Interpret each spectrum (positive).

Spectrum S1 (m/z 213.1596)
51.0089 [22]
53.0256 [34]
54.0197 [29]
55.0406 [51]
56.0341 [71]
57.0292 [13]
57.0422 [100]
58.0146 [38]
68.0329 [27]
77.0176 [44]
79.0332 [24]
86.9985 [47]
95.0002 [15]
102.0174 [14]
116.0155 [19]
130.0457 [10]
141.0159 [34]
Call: Tentative composition C11H21N2O2+. This scan alone may not settle the call. Some main peaks are unassigned, so the spectrum may be mixed. tR 1.3 min.

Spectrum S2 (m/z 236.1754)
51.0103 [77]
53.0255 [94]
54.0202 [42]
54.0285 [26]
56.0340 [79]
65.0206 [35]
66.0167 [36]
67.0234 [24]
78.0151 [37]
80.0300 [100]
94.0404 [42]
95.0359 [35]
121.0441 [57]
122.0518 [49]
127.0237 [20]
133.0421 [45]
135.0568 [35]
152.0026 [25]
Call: Tentative composition C13H22N3O+. This scan alone may not settle the call. Some main peaks are unassigned, so the spectrum may be mixed. tR 1.3 min.

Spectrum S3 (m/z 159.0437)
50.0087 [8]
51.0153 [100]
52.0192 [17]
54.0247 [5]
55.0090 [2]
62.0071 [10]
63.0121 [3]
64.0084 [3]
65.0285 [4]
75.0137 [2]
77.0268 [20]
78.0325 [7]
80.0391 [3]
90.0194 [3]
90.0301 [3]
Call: The ion is C10H7O2+. This scan alone may not settle the call. Some main peaks are unassigned, so the spectrum may be mixed. tR 1.4 min.

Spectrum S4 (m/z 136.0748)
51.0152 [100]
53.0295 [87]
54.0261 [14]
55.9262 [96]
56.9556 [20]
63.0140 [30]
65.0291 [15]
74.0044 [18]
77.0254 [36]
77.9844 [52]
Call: The ion is C8H10NO+. This scan alone may not settle the call. Some main peaks are unassigned, so the spectrum may be mixed. tR 1.4 min.

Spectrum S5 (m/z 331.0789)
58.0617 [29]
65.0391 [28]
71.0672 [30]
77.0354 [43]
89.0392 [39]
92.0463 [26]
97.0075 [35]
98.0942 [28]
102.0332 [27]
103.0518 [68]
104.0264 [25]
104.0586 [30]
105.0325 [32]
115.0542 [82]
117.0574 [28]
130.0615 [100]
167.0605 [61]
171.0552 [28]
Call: Low-mass fragments fit 115.0542 C9H7+, 65.0391 C5H5+. tR 1.4 min.

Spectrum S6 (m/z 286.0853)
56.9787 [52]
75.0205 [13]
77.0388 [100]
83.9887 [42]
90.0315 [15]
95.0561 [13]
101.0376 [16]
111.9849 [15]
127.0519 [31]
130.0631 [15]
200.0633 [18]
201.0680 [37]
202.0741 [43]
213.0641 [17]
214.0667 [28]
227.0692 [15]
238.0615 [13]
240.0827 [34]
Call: Low-mass fragments fit 77.0388 C6H5+. tR 1.4 min.

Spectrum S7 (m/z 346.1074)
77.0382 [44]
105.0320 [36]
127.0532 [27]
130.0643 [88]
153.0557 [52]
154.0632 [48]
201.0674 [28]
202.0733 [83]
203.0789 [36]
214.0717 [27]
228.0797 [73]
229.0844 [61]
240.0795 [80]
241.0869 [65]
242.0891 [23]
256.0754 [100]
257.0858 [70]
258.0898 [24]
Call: Reads as metal adduct ion. (p = 0.54). tR 1.4 min.

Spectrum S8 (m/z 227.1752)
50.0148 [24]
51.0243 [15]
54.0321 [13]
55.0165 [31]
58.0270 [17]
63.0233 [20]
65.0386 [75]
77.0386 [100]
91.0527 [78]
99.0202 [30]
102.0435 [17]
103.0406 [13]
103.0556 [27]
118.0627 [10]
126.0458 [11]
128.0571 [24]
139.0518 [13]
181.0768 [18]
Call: Tentative composition C12H23N2O2+. This scan alone may not settle the call. (p = 0.69). tR 1.5 min.
Fragment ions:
m/z 51.0243 C4H3+
m/z 54.0321 C3H4N+
m/z 55.0165 C3H3O+
m/z 58.0270 C2H4NO+
m/z 63.0233 C5H3+
m/z 65.0386 C5H5+
m/z 77.0386 C6H5+
m/z 91.0527 C7H7+
m/z 99.0202 C3H3N2O2+
Possible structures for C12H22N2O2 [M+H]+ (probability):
1-N,2-N-bis(prop-2-enoxy)cyclohexane-1,2-diamine, C=CCONC1CCCCC1NOCC=C 0.10
CC(=NOCC(O)CNC(C)(C)C)C1C=C1 (in silico) 0.08
something else 0.82

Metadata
Source: Antarctic bacteria
MS platform: Agilent QTOF
Study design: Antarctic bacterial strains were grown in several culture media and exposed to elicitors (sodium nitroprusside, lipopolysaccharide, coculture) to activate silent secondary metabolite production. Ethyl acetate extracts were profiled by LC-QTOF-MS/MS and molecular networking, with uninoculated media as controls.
Medium: YES
Dataset: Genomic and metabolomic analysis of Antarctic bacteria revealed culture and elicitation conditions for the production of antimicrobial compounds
Tags: Metabolome, Antarctic, Bacteria
